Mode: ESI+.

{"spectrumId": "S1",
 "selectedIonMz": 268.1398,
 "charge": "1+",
 "msms": {"73.028": [36.5, "C3H5O2+"],"74.096": 35.0,"81.070": [32.1, "C6H9+"],"83.049": [22.3, "C5H7O+"],"85.028": [22.1, "C4H5O2+"],"87.044": [29.2, "C4H7O2+"],"89.060": [41.4, "C4H9O2+"],"95.049": [32.8, "C6H7O+"],"95.086": [27.5, "C7H11+"],"98.060": 40.3,"99.044": [51.7, "C5H7O2+"],"101.060": [22.6, "C5H9O2+"],"103.039": [24.8, "C4H7O3+"],"109.065": [32.2, "C7H9O+"],"123.081": [24.1, "C8H11O+"],"125.060": [25.1, "C7H9O2+"],"136.062": 100.0,"153.054": [24.4, "C8H9O3+"],"167.070": [44.7, "C9H11O3+"],"169.050": [34.4, "C8H9O4+ loss of C2H13NO3"],"227.087": 23.5,"250.107": 36.9}}
ID: Tentative composition C10H22NO7+. A better scan would help confirm this. Confidence 0.59. Retention time: 0.5 min.

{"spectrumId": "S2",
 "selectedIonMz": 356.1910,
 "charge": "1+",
 "msms": {"70.065": 13.5,"73.029": [17.3, "C3H5O2+"],"87.044": [16.4, "C4H7O2+"],"89.060": [23.7, "C4H9O2+"],"99.044": [8.1, "C5H7O2+"],"103.039": [100.0, "C4H7O3+"],"103.076": [22.7, "C5H11O2+"],"116.071": 14.1,"133.086": [18.8, "C6H13O3+"],"163.039": [51.5, "C9H7O3+"],"164.042": 30.3,"178.073": 39.5,"191.091": [12.9, "C8H15O5+"],"192.077": [20.1, "C11H12O3+•"],"206.092": 19.4,"217.016": 21.7,"224.078": 93.3,"224.103": 70.6,"234.990": 8.3,"235.027": 23.3,"265.128": [58.7, "C11H21O7+ loss of C3H9NO2"],"311.135": 33.2}}
ID: Tentative composition C14H30NO9+. A better scan would help confirm this. Confidence 0.68. Retention time: 0.5 min.

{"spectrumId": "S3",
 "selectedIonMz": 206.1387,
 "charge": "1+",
 "msms": {"58.065": [8.4, "C3H8N+"],"76.076": [70.2, "C3H10NO+"],"95.049": [7.9, "C6H7O+"],"99.044": [8.1, "C5H7O2+"],"102.055": [19.4, "C4H8NO2+"],"113.060": [6.9, "C6H9O2+ loss of C3H11NO2"],"120.081": [100.0, "C8H10N+ loss of CH10O4"],"125.060": [10.0, "C7H9O2+ loss of C2H11NO2"],"128.107": [8.2, "C7H14NO+ loss of C2H6O3"],"146.060": 31.1,"147.044": 7.9,"147.063": 10.7,"149.096": 10.9,"161.059": 8.7,"166.086": 38.5,"170.117": [10.9, "C9H16NO2+ loss of 2 H2O"],"171.065": 18.3,"178.050": 11.1,"188.070": 41.5,"188.128": [32.2, "C9H18NO3+ loss of H2O"],"189.074": 32.6,"206.138": [72.9, "C9H20NO4+ (precursor)"]}}
ID: [M+H]+ of C9H19NO4; probably Dexpanthenol, CC(C)(CO)C(O)C(=O)NCCCO or a near isomer. Confidence 0.76. Retention time: 0.5 min.
Structure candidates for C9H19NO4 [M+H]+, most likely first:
  Dexpanthenol, CC(C)(CO)C(O)C(=O)NCCCO (40%)
  2,2-dihydroxy-N-(3-hydroxypropyl)-3,3-dimethylbutanamide, CC(C)(C)C(O)(O)C(=O)NCCCO (6%)
  2,4-dihydroxy-2-(3-hydroxypropylamino)-3,3-dimethylbutanal, CC(C)(CO)C(O)(C=O)NCCCO (4%)
  something else (50%)

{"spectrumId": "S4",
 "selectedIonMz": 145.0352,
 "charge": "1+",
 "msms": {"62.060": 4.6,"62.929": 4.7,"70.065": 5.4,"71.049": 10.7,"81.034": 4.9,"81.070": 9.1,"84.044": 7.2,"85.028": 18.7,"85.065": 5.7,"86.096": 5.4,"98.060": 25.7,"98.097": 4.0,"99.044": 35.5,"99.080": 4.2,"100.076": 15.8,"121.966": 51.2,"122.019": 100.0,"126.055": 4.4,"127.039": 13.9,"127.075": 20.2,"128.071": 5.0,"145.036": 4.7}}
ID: By mass alone: 99.044 C5H7O2+, 85.028 C4H5O2+, 84.044 C4H6NO+, 71.049 C4H7O+. Retention time: 0.5 min.

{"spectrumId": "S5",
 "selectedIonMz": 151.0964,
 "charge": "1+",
 "msms": {"59.049": 3.9,"81.070": 2.8,"87.004": 4.4,"88.004": 3.7,"88.023": 4.2,"89.060": [100.0, "C4H9O2+ from *CCOCCO"],"90.063": 2.8,"91.054": 3.5,"95.085": 4.2,"105.070": 5.4,"106.037": 3.1,"107.070": [4.4, "C4H11O3+ loss of C2H4O"],"108.039": 9.2,"109.065": 5.4,"117.044": 2.8,"123.044": 3.0,"123.080": 9.8,"124.076": 3.0,"128.019": 5.6,"132.102": 3.8,"133.065": 3.0,"151.096": [5.2, "C6H15O4+ (precursor)"]}}
ID: Likely Triethylene glycol, OCCOCCOCCO (C6H14O4, [M+H]+). Class: Organooxygen compounds. Confidence 0.77. Retention time: 0.4 min.
Structure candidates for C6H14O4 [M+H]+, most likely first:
  Triethylene glycol, OCCOCCOCCO (77%)
  something else (23%)

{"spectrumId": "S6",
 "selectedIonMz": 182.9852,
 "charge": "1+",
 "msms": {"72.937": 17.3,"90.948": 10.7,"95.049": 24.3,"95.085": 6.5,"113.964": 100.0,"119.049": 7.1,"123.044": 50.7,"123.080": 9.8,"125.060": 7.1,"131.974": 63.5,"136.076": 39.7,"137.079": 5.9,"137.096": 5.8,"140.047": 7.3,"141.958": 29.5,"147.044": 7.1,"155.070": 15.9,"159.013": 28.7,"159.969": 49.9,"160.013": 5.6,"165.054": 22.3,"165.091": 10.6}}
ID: Probably not a sample metabolite as such: iron adduct ion, FeC5H7N2O2+. Confidence 0.88. Retention time: 0.4 min.

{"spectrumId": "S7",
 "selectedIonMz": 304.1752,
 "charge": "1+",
 "msms": {"69.033": 3.9,"86.096": 2.9,"113.060": [100.0, "C6H9O2+ from *CCOC(=O)C(=C)C"],"114.063": 3.1,"137.060": [17.9, "C8H9O2+"],"138.063": 3.6,"151.039": [4.9, "C8H7O3+"],"158.060": 2.2,"304.177": [2.2, "C14H26NO6+ (precursor)"]}}
ID: Likely C=C(C)C(=O)OCCOCCOCCOC(=O)C(=C)C (C14H22O6, [M+NH4]+). Confidence 0.74. Retention time: 0.5 min.
Structure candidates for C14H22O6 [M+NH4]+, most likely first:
  C=C(C)C(=O)OCCOCCOCCOC(=O)C(=C)C (74%)
  something else (26%)

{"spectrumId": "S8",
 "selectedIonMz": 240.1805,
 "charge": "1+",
 "msms": {"87.044": 2.2,"89.060": [99.9, "C4H9O2+"],"90.063": 6.3,"99.044": 2.1,"103.039": [10.7, "C4H7O3+"],"107.070": [6.5, "C4H11O3+ from *OCCOCCO"],"133.086": 48.1,"134.089": 4.8,"151.096": [6.1, "C6H15O4+ from *OCCOCCOCCO"],"165.076": 2.0,"177.112": [7.7, "C8H17O4+ loss of C2H9NO"],"195.123": [100.0, "C8H19O5+ loss of C2H7N"],"196.125": 4.1}}
ID: Likely 3,6,9,12-Tetraoxatetradecan-1-ol, CCOCCOCCOCCOCCO (C10H22O5, [M+NH4]+). Confidence 0.72. Retention time: 0.5 min.
Structure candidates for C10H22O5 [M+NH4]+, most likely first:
  3,6,9,12-Tetraoxatetradecan-1-ol, CCOCCOCCOCCOCCO (72%)
  something else (28%)

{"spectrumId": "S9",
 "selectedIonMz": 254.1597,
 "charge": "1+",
 "msms": {"59.049": [15.7, "C3H7O+"],"81.070": [16.4, "C6H9+"],"87.044": [80.9, "C4H7O2+"],"89.060": [70.3, "C4H9O2+"],"95.049": [16.7, "C6H7O+"],"95.085": [19.1, "C7H11+"],"97.065": [16.7, "C6H9O+"],"99.044": [16.5, "C5H7O2+"],"103.039": [100.0, "C4H7O3+"],"109.065": [18.7, "C7H9O+"],"121.086": [22.8, "C5H13O3+"],"131.070": [25.8, "C6H11O3+"],"133.086": [34.6, "C6H13O3+"],"162.091": 35.2,"163.096": [45.7, "C7H15O4+ loss of C3H9NO2"],"166.086": [19.9, "C9H12NO2+ loss of CH12O4"],"190.086": 21.8,"191.091": [18.6, "C8H15O5+ loss of C2H9NO"],"208.096": 25.0,"209.102": [77.0, "C8H17O6+ loss of C2H7N"],"236.090": 19.1,"237.073": 16.2}}
ID: Likely formula C10H20O6 ([M+NH4]+, ion C10H24NO6+). Confidence 0.89. Retention time: 0.5 min.

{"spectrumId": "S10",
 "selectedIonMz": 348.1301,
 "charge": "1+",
 "msms": {"85.028": [5.9, "C4H5O2+"],"86.096": [4.4, "C5H12N+"],"113.060": [5.2, "C6H9O2+"],"123.044": 2.8,"151.075": [20.2, "C9H11O2+"],"153.054": [6.4, "C8H9O3+"],"169.086": 2.6,"170.081": [29.5, "C8H12NO3+"],"176.082": [6.2, "C9H10N3O+"],"185.081": [8.1, "C9H13O4+"],"188.081": [4.9, "C10H10N3O+"],"203.093": [8.4, "C10H11N4O+"],"214.061": [8.7, "C11H8N3O2+"],"216.088": [85.8, "C10H10N5O+"],"217.091": 5.1,"231.087": [4.0, "C11H11N4O2+"],"259.082": [6.4, "C12H11N4O3+ loss of C3H7NO2"],"277.094": [5.1, "C12H13N4O4+ loss of C3H5NO"],"303.108": [37.8, "C14H15N4O4+ loss of CH3NO"],"304.112": 3.3,"332.134": 4.5,"348.130": [100.0, "C15H18N5O5+ (precursor)"]}}
ID: Likely formula C15H17N5O5 ([M+H]+, ion C15H18N5O5+). Confidence 0.76. Retention time: 0.5 min.
Structure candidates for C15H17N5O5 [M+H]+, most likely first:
  Kinetin Riboside, OCC1OC(n2cnc3c(NCc4ccco4)ncnc32)C(O)C1O (20%)
  something else (80%)

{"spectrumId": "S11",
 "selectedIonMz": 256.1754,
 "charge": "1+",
 "msms": {"70.065": 4.4,"81.070": [5.2, "C6H9+"],"87.044": [6.2, "C4H7O2+"],"89.060": [100.0, "C4H9O2+"],"95.049": [4.2, "C6H7O+"],"95.085": [4.4, "C7H11+"],"99.044": [10.2, "C5H7O2+"],"109.065": 3.9,"111.080": [4.1, "C7H11O+"],"133.086": [63.4, "C6H13O3+"],"151.096": [6.2, "C6H15O4+"],"177.112": [9.5, "C8H17O4+ loss of C2H9NO2"],"178.086": 3.8,"195.122": 3.8,"196.097": 5.2,"215.017": 5.1,"215.059": 4.4,"220.096": 4.1,"238.106": 7.2,"239.103": 3.9,"239.149": [89.7, "C10H23O6+ loss of NH3"],"240.152": 5.1}}
ID: Tentatively pentaethylene glycol, OCCOCCOCCOCCOCCO (C10H22O6, [M+NH4]+). Confidence 0.63. Retention time: 0.5 min.
Structure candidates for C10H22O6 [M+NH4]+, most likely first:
  pentaethylene glycol, OCCOCCOCCOCCOCCO (63%)
  something else (37%)

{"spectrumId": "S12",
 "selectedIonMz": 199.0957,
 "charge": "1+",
 "msms": {"71.049": [11.7, "C4H7O+"],"74.096": 10.6,"81.070": [8.7, "C6H9+"],"86.060": 9.2,"93.070": [15.1, "C7H9+"],"95.049": [25.1, "C6H7O+"],"97.065": [9.1, "C6H9O+"],"99.044": [14.7, "C5H7O2+"],"100.076": 100.0,"107.085": [8.6, "C8H11+ loss of C2H4O4"],"111.080": [11.1, "C7H11O+ loss of C3H4O3"],"121.065": [10.4, "C8H9O+ loss of C2H6O3"],"123.044": [11.6, "C7H7O2+ loss of C3H8O2"],"125.002": 12.2,"135.080": [17.2, "C9H11O+ loss of CH2O2 + H2O"],"139.075": [24.9, "C8H11O2+ loss of C2H4O2"],"140.047": [12.4, "C7H8O3+•"],"153.090": [13.9, "C9H13O2+ loss of CH2O2"],"163.075": [13.8, "C10H11O2+ loss of 2 H2O"],"181.085": [36.3, "C10H13O3+ loss of H2O"],"182.080": 11.7,"199.093": 48.7}}
ID: Tentative composition C10H15O4+. A better scan would help confirm this. Confidence 0.90. Retention time: 0.4 min.

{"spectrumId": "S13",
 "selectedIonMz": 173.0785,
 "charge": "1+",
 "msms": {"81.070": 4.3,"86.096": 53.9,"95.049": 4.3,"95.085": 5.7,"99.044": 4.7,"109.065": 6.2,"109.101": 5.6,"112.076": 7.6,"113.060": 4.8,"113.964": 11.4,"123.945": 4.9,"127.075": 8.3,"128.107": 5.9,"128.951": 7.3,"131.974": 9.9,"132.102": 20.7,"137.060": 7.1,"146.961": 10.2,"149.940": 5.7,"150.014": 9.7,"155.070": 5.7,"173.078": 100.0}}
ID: By mass alone: 99.044 C5H7O2+. Retention time: 0.4 min.

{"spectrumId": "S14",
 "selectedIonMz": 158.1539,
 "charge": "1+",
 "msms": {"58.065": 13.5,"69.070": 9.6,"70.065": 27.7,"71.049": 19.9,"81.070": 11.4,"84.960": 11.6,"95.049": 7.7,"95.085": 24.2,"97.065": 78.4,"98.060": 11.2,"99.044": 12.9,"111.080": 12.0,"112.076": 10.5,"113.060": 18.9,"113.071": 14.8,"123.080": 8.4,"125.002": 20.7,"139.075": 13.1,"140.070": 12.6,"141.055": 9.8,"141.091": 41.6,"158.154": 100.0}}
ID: Likely formula C9H19NO ([M+H]+, ion C9H20NO+). Retention time: 0.4 min.

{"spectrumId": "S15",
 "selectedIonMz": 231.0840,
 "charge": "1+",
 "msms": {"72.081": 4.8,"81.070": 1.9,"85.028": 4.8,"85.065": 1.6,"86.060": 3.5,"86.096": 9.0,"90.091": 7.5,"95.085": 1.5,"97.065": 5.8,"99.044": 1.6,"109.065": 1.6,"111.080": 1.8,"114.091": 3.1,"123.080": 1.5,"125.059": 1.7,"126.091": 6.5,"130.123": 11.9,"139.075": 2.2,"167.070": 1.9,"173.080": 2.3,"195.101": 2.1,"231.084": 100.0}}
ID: By mass alone: 126.091 C7H12NO+, 86.060 C4H8NO+, 85.065 C5H9O+, 81.070 C6H9+, 72.081 C4H10N+. Retention time: 0.5 min.

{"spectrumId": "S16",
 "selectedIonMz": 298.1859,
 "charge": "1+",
 "msms": {"59.049": [6.1, "C3H7O+"],"85.028": [8.5, "C4H5O2+"],"87.044": [17.2, "C4H7O2+"],"89.060": [21.8, "C4H9O2+"],"95.085": [6.0, "C7H11+"],"101.060": [8.0, "C5H9O2+"],"103.039": [32.8, "C4H7O3+"],"121.086": [12.2, "C5H13O3+"],"122.071": 9.6,"131.070": [11.8, "C6H11O3+"],"132.101": 9.1,"133.086": [21.6, "C6H13O3+"],"147.065": [6.9, "C6H11O4+"],"152.057": 40.8,"166.072": 100.0,"177.034": 9.2,"207.122": [24.2, "C9H19O5+ loss of C3H9NO2"],"235.117": [18.8, "C10H19O6+ loss of C2H9NO"],"253.128": [69.0, "C10H21O7+ loss of C2H7N"],"256.263": 9.9,"280.119": 6.1,"298.189": [6.5, "C12H28NO7+ (precursor)"]}}
ID: Likely formula C12H24O7 ([M+NH4]+, ion C12H28NO7+). A better scan would help confirm this. Confidence 0.90. Retention time: 0.4 min.
Structure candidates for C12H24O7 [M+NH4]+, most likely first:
  CCOC(=O)COCCOCCOCCOCCO (43%)
  something else (57%)

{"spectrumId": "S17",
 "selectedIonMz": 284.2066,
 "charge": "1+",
 "msms": {"89.060": [53.6, "C4H9O2+"],"103.039": 2.5,"133.086": [42.8, "C6H13O3+"],"151.096": [4.7, "C6H15O4+"],"152.057": 77.8,"153.041": 3.0,"153.061": 2.7,"177.112": 8.2,"195.123": 3.4,"239.149": [100.0, "C10H23O6+ loss of C2H7N"],"240.152": 7.0,"253.086": 2.6,"284.209": [3.7, "C12H30NO6+ (precursor)"]}}
ID: Tentative composition C12H30NO6+. Confidence 0.58. Retention time: 0.5 min.
Structure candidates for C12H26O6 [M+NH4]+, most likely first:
  3,6,9,12,15-Pentaoxaheptadecan-1-ol, CCOCCOCCOCCOCCOCCO (26%)
  something else (74%)

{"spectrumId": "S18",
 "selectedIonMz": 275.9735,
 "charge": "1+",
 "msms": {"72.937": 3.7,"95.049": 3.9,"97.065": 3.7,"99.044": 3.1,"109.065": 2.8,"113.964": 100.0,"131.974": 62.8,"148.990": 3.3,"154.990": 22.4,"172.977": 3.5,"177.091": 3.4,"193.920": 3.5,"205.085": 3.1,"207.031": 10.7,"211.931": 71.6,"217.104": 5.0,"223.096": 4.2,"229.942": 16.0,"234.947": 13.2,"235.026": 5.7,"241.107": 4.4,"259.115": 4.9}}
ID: Likely inorganic or metal-containing ion. Confidence 0.80. Retention time: 0.5 min.

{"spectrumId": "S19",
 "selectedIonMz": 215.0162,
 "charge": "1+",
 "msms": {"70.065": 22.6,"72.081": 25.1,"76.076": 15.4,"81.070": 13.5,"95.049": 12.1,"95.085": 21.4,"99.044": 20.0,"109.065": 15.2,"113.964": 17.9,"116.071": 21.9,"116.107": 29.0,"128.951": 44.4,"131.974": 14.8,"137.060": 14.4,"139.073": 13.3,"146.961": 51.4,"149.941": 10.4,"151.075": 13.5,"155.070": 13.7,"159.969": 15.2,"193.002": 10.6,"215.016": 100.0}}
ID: Likely inorganic or metal-containing ion. Confidence 0.80. Retention time: 0.4 min.

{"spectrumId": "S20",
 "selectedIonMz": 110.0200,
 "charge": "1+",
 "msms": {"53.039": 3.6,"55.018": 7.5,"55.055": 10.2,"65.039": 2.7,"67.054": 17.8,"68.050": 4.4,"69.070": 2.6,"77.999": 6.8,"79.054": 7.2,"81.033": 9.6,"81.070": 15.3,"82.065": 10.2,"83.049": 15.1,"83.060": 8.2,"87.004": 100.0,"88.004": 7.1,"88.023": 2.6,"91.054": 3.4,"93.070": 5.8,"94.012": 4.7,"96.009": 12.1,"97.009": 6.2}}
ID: Probably not a sample metabolite as such: magnesium adduct ion, MgC2H4N3O+. A better scan would help confirm this. Confidence 0.89. Retention time: 0.4 min.

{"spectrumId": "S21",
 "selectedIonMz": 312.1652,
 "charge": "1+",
 "msms": {"74.096": [17.9, "C4H12N+"],"81.070": [10.3, "C6H9+"],"84.044": [10.0, "C4H6NO+"],"85.028": [9.8, "C4H5O2+"],"87.044": [15.6, "C4H7O2+"],"89.060": [23.7, "C4H9O2+"],"91.054": [25.3, "C7H7+"],"99.044": [13.6, "C5H7O2+"],"103.039": [32.2, "C4H7O3+"],"133.086": [13.1, "C6H13O3+"],"136.076": [21.8, "C8H10NO+"],"149.023": [12.0, "C8H5O3+"],"151.039": [29.3, "C8H7O3+"],"165.055": [22.1, "C9H9O3+"],"180.041": [16.6, "C9H8O4+•"],"180.088": 100.0,"182.081": [24.9, "C9H12NO3+"],"191.059": 51.1,"209.069": 19.9,"267.107": [10.0, "C10H19O8+ loss of C2H7N"],"271.015": 69.2,"289.027": 53.8}}
ID: Tentative composition C12H26NO8+. A better scan would help confirm this. Confidence 0.81. Retention time: 0.5 min.

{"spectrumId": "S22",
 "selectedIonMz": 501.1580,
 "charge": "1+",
 "msms": {"137.060": [29.3, "C8H9O2+"],"138.063": 3.5,"206.055": 2.2,"207.062": 1.1,"317.084": [11.0, "C11H18NaO9+"],"369.116": [2.9, "C15H22NaO9+"],"501.158": [100.0, "C20H30NaO13+ (precursor)"]}}
ID: [M+Na]+ of C20H30O13; a weak lead is Kelampayoside A, COc1cc(OC2OC(COC3OCC(O)(CO)C3O)C(O)C(O)C2O)cc(OC)c1OC or something close to it. Confidence 0.60. Retention time: 0.6 min.
Structure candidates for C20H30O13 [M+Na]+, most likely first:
  Kelampayoside A, COc1cc(OC2OC(COC3OCC(O)(CO)C3O)C(O)C(O)C2O)cc(OC)c1OC (10%)
  COc1cc(OC2OC(COC3OCC(O)C(O)C3O)C(O)C(O)C2O)cc(OC)c1OC (5%)
  something else (85%)

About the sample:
Source given for the study: built environment
Mass spectrometer: Q Exactive
Extract: 50% ethanol
Setting: teaching building
Surface location: floor_by_exit
Material: rubber surface swab
Method: C18 positive ESI Q Exactive Plus
Dataset: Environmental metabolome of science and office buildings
Keywords: built environment
MassIVE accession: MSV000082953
